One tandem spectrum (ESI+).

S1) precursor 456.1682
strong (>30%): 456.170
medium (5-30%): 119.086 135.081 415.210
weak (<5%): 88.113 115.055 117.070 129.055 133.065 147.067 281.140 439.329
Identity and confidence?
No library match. Formula: undetermined. Low-mass fragments fit 135.081 C9H11O+, 129.055 C6H9O3+, 119.086 C9H11+, 117.070 C9H9+. Retention time: 45 s.

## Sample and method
Organism: Mus musculus
Time: 1 year old
Material: retinal tissue
Genotype: Abca1/Abcg1 double knockout, cone specific
Dataset: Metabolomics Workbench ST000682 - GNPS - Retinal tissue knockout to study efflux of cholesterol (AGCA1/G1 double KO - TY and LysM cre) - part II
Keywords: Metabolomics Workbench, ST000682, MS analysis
